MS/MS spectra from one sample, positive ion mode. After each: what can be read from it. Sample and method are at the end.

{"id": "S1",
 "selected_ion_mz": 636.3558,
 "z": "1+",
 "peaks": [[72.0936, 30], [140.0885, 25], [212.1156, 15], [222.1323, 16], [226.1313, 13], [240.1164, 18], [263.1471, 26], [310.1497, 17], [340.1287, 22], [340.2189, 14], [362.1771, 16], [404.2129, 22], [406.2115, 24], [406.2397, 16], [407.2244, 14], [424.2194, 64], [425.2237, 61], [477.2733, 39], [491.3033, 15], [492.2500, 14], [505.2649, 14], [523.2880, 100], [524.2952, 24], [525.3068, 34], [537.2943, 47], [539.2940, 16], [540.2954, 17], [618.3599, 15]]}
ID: Likely formula C29H51N5O9 ([M+Na]+, ion C29H51N5NaO9+). This ion alone may not settle the call. Observed at 122 s.
Peaks:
- m/z 240.1164 C7H18N3O6+
- m/z 537.2943 C26H41N4O8+ loss of C3H10NNaO
- m/z 540.2954 C23H43N5NaO8+ loss of C6H8O

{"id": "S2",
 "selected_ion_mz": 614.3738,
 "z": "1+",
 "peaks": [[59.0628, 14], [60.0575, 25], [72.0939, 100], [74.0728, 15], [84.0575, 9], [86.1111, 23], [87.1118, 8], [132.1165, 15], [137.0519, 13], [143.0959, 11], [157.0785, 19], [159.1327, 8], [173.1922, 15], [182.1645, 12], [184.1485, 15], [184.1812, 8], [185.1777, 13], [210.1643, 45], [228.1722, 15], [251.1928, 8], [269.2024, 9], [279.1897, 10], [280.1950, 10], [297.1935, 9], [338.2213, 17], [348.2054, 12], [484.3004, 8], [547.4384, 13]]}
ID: Likely formula C29H51N5O9 ([M+H]+, ion C29H52N5O9+). A better scan would help confirm this. Observed at 122 s.
Peaks:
- m/z 182.1645 C10H20N3+
- m/z 184.1812 C10H22N3+
- m/z 269.2024 C18H25N2+
- m/z 279.1897 C12H27N2O5+
- m/z 280.1950 C10H26N5O4+
- m/z 348.2054 C17H26N5O3+
Ranked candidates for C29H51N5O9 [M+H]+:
- 0.11 Stephensiolide B, CCCCCCCC(=O)NC1C(=O)NC(CO)C(=O)NC(CO)C(=O)NC(C(C)C)C(=O)NC(C(C)CC)C(=O)OC1C
- 0.89 something else

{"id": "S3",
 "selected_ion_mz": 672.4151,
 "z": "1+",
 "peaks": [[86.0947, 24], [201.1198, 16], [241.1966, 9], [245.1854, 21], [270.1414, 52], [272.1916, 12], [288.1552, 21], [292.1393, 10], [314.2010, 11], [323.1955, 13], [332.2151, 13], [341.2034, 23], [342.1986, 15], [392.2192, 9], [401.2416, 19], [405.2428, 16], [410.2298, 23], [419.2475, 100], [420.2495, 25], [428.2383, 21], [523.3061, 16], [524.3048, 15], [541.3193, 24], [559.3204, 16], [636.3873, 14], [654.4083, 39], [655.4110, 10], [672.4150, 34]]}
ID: Best ion formula, uncertain: C32H58N5O10+. This ion alone may not settle the call. Observed at 124 s.
Peaks:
- m/z 86.0947 C5H12N+
- m/z 241.1966 C18H25+
- m/z 245.1854 C12H25N2O3+
- m/z 288.1552 C12H22N3O5+
- m/z 314.2010 C10H28N5O6+
- m/z 323.1955 C17H27N2O4+
- m/z 332.2151 C15H30N3O5+
- m/z 392.2192 C20H30N3O5+
- m/z 401.2416 C18H33N4O6+
- m/z 405.2428 C20H37O8+
- m/z 410.2298 C20H32N3O6+
- m/z 419.2475 C18H35N4O7+
- m/z 428.2383 C20H34N3O7+
- m/z 523.3061 C26H43N4O7+
- m/z 541.3193 C26H45N4O8+
- m/z 559.3204 C27H47N2O10+
- m/z 654.4083 C32H56N5O9+ loss of H2O
- m/z 672.4150 precursor

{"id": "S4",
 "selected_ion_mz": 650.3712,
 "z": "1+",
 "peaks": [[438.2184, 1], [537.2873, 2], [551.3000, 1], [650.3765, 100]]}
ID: Best ion formula, uncertain: C30H53N5NaO9+. Observed at 126 s.
Ranked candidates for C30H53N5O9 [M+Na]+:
- 0.47 CCC(CC)NC(=O)NC(C(=O)NC(CC(=O)C(C)(C)C)C(=O)NC(CC(=O)O)C(=O)NC(CC(C)C)C(=O)O)C(C)(C)C
- 0.53 something else

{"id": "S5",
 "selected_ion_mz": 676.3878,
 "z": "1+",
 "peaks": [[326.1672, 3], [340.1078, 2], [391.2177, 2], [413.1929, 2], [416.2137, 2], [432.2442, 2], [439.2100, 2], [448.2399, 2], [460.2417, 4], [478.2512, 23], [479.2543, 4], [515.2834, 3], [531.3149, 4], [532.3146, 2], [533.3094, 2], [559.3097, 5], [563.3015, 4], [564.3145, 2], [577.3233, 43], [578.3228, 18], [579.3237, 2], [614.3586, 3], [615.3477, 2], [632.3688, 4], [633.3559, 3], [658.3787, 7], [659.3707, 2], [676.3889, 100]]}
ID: Best ion formula, uncertain: C32H55N5NaO9+. This ion alone may not settle the call. Observed at 134 s.
Peaks:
- m/z 658.3787 C32H53N5NaO8+ loss of H2O
- m/z 676.3889 precursor

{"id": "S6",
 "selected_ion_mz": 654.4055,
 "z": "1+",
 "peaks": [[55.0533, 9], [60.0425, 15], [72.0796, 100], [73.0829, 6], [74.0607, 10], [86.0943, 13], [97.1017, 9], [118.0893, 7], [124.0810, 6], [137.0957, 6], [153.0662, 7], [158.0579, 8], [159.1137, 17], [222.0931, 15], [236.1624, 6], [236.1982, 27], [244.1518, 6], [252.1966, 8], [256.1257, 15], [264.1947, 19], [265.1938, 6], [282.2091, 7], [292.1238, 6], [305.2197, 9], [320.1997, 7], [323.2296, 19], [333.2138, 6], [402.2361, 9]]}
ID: Best ion formula, uncertain: C32H56N5O9+. A better scan would help confirm this. Observed at 135 s.
Peaks:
- m/z 55.0533 C4H7+
- m/z 72.0796 C4H10N+
- m/z 74.0607 C3H8NO+
- m/z 97.1017 C7H13+
- m/z 137.0957 C9H13O+
- m/z 153.0662 C7H9N2O2+
- m/z 159.1137 C7H15N2O2+
- m/z 252.1966 C15H26NO2+
- m/z 264.1947 C16H26NO2+
- m/z 265.1938 C20H25+
- m/z 292.1238 C9H18N5O6+
- m/z 320.1997 C22H26NO+
Ranked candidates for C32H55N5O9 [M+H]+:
- 0.24 Stephensiolide E, CCCCCCC=CCCCC(=O)NC1C(=O)NC(CO)C(=O)NC(CO)C(=O)NC(C(C)C)C(=O)NC(C(C)C)C(=O)OC1C
- 0.76 something else

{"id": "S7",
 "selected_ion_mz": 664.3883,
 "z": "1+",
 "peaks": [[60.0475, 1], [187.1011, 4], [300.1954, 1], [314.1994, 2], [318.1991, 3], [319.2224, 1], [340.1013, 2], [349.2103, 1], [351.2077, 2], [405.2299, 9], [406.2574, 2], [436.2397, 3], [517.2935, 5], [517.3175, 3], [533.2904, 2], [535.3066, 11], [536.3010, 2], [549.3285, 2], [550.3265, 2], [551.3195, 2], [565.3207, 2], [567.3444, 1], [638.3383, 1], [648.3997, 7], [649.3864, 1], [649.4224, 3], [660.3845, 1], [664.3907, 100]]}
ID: Best ion formula, uncertain: C31H55N5NaO9+. This ion alone may not settle the call. Observed at 135 s.
Peaks:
- m/z 533.2904 C25H42N4NaO7+
- m/z 664.3907 precursor

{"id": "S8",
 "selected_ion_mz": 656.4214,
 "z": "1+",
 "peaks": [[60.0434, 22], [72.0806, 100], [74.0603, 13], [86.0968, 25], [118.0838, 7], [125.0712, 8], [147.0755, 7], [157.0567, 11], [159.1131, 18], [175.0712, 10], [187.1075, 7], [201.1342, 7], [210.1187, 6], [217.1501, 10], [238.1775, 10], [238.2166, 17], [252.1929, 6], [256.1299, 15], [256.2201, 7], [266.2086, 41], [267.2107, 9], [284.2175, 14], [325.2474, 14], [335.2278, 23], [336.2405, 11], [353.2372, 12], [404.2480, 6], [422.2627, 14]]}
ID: Best ion formula, uncertain: C32H58N5O9+. Observed at 138 s.
Peaks:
- m/z 60.0434 C2H6NO+
- m/z 72.0806 C4H10N+
- m/z 74.0603 C3H8NO+
- m/z 86.0968 C5H12N+
- m/z 125.0712 C6H9N2O+
- m/z 147.0755 C5H11N2O3+
- m/z 159.1131 C7H15N2O2+
- m/z 175.0712 C6H11N2O4+
- m/z 187.1075 C8H15N2O3+
- m/z 201.1342 C8H17N4O2+
- m/z 210.1187 C5H16N5O4+
- m/z 238.2166 C15H28NO+
- m/z 325.2474 C18H33N2O3+
- m/z 335.2278 C14H31N4O5+
- m/z 353.2372 C14H33N4O6+
- m/z 404.2480 C17H34N5O6+
Ranked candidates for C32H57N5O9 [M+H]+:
- 0.22 Stephensiolide G, CCCCCCCCCCCC(=O)NC1C(=O)NC(CO)C(=O)NC(CO)C(=O)NC(C(C)C)C(=O)NC(C(C)C)C(=O)OC1C
- 0.78 something else

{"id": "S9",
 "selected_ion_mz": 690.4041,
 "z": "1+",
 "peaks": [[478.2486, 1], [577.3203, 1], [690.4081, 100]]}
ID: Likely formula C33H57N5O9 ([M+Na]+, ion C33H57N5NaO9+). Likely class: Peptidomimetics. A better scan would help confirm this. Observed at 139 s.
Ranked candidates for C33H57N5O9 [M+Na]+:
- 0.27 Stephensiolide F, CCCCCCC=CCCCC(=O)NC1C(=O)NC(CO)C(=O)NC(CO)C(=O)NC(C(C)C)C(=O)NC(C(C)CC)C(=O)OC1C
- 0.73 something else

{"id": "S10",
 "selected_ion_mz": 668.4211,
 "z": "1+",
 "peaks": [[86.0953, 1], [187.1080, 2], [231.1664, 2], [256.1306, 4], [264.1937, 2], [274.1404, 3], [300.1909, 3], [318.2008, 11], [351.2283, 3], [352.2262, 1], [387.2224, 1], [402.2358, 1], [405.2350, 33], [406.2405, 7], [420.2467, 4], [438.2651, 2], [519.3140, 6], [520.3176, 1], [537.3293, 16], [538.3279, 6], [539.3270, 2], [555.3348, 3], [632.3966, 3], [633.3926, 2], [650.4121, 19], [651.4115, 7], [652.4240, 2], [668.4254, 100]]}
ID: Best ion formula, uncertain: C33H58N5O9+. A better scan would help confirm this. Observed at 139 s.
Peaks:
- m/z 187.1080 C8H15N2O3+
- m/z 264.1937 C16H26NO2+
- m/z 300.1909 C14H26N3O4+
- m/z 318.2008 C14H28N3O5+
- m/z 352.2262 C23H30NO2+
- m/z 387.2224 C17H31N4O6+
- m/z 519.3140 C27H43N4O6+
- m/z 538.3279 C31H44N3O5+
- m/z 539.3270 C28H47N2O8+
- m/z 555.3348 C27H47N4O8+
- m/z 632.3966 C33H54N5O7+ loss of 2 H2O
- m/z 650.4121 C33H56N5O8+ loss of H2O
- m/z 668.4254 precursor
Ranked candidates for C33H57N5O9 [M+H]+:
- 0.28 Stephensiolide F, CCCCCCC=CCCCC(=O)NC1C(=O)NC(CO)C(=O)NC(CO)C(=O)NC(C(C)C)C(=O)NC(C(C)CC)C(=O)OC1C
- 0.72 something else

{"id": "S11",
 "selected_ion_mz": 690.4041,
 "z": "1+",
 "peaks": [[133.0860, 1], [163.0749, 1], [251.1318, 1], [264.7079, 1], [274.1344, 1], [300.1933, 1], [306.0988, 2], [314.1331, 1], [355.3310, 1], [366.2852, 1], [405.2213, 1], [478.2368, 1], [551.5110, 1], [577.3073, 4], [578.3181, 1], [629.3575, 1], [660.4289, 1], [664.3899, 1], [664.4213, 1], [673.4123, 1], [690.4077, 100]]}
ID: Likely formula C33H57N5O9 ([M+Na]+, ion C33H57N5NaO9+). A better scan would help confirm this. Observed at 141 s.
Peaks:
- m/z 163.0749 C10H11O2+
- m/z 251.1318 C8H19N4O5+
- m/z 478.2368 C23H37NNaO8+
- m/z 690.4077 precursor
Ranked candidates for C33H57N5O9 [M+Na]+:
- 0.24 Stephensiolide F, CCCCCCC=CCCCC(=O)NC1C(=O)NC(CO)C(=O)NC(CO)C(=O)NC(C(C)C)C(=O)NC(C(C)CC)C(=O)OC1C
- 0.76 something else

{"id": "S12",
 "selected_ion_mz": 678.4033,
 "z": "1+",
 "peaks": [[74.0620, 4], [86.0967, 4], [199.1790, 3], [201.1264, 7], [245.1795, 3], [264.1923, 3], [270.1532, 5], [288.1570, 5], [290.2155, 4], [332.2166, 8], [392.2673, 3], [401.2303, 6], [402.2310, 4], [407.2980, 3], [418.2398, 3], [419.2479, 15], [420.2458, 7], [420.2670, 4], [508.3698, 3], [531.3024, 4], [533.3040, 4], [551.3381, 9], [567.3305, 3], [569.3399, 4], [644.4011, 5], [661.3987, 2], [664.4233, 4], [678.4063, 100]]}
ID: Best ion formula, uncertain: C32H57N5NaO9+. This ion alone may not settle the call. Observed at 142 s.
Peaks:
- m/z 86.0967 C5H12N+
- m/z 199.1790 C11H23N2O+
- m/z 201.1264 C14H17O+
- m/z 290.2155 C12H28N5O3+
- m/z 678.4063 precursor

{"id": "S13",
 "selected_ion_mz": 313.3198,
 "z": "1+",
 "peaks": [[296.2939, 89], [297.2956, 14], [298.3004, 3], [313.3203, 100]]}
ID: A weak lead: FA 15:0 amide of putrescine, C19H40N2O, [M+H]+. Observed at 143 s.
Peaks:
- m/z 296.2939 C19H38NO+ loss of NH3
- m/z 313.3203 precursor

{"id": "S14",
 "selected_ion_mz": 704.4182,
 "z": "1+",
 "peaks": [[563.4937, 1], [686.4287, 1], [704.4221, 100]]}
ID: Best ion formula, uncertain: C34H59N5NaO9+. This ion alone may not settle the call. Observed at 144 s.

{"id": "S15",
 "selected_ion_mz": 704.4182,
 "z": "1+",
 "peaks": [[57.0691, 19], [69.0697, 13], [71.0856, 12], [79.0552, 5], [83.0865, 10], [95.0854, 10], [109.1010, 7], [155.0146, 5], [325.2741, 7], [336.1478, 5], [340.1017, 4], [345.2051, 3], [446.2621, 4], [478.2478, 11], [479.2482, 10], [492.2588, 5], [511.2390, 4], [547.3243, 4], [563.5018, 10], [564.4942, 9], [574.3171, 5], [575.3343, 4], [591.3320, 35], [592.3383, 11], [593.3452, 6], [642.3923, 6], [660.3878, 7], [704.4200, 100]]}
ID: Best ion formula, uncertain: C34H59N5NaO9+. This ion alone may not settle the call. Observed at 146 s.
Peaks:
- m/z 57.0691 C4H9+
- m/z 69.0697 C5H9+
- m/z 71.0856 C5H11+
- m/z 79.0552 C6H7+
- m/z 83.0865 C6H11+
- m/z 95.0854 C7H11+
- m/z 109.1010 C8H13+
- m/z 325.2741 C20H37O3+
- m/z 704.4200 precursor

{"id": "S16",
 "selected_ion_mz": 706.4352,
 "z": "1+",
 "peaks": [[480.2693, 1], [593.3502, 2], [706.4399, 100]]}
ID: Best ion formula, uncertain: C34H61N5NaO9+. Observed at 149 s.

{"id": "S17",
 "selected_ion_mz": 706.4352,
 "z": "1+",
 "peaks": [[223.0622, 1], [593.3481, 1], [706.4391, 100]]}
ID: Likely formula C34H61N5O9 ([M+Na]+, ion C34H61N5NaO9+). Likely class: Peptidomimetics. A better scan would help confirm this. Observed at 150 s.
Ranked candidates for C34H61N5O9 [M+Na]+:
- 0.17 Stephensiolide K, CCCCCCCCCCCC(=O)NC1C(=O)NC(CO)C(=O)NC(CO)C(=O)NC(C(C)CC)C(=O)NC(C(C)CC)C(=O)OC1C
- 0.03 CCCCCCC1CC(=O)NC(CC(C)C)C(=O)NC(CO)C(=O)NC(C(C)O)C(=O)NC(CC(C)C)C(=O)NC(C(C)CC)C(=O)O1 (in silico)
- 0.80 something else

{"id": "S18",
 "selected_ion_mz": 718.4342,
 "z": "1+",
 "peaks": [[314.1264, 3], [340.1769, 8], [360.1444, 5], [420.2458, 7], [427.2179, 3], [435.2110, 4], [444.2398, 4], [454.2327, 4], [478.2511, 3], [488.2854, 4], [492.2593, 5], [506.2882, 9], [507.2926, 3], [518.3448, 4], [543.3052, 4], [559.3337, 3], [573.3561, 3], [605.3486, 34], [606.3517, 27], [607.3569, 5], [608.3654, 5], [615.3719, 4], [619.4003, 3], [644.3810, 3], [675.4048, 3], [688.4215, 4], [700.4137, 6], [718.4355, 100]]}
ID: Best ion formula, uncertain: C35H61N5NaO9+. This ion alone may not settle the call. Observed at 150 s.
Peaks:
- m/z 688.4215 C34H59N5NaO8+ loss of CH2O
- m/z 718.4355 precursor

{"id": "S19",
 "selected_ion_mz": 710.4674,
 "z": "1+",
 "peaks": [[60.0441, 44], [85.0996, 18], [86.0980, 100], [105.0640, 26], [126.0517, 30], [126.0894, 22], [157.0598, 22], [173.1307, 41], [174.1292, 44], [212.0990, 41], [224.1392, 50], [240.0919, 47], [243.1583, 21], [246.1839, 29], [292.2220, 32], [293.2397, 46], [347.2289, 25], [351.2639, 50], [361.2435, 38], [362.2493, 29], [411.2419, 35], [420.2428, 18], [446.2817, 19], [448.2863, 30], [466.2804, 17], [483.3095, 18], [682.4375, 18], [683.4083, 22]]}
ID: Precursor loses C2H4 to 682.4375. Low-mass fragments fit 105.0640 C3H9N2O2+, 85.0996 C6H13+, 60.0441 C2H6NO+. Observed at 155 s.

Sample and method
Sample origin: Antarctic bacteria
Mass spectrometer: Agilent QTOF
Preparation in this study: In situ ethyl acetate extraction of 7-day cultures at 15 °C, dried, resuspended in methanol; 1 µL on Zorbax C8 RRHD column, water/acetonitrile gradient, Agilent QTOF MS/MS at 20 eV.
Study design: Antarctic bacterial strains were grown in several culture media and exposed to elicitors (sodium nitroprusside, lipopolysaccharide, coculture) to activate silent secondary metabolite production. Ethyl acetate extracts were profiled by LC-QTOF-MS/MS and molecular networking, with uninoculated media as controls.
Medium: CGA
Treatment: sodium nitroprusside (SNP)
Title: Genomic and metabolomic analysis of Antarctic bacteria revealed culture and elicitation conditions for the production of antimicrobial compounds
Tags: Metabolome, Antarctic, Bacteria
Accession: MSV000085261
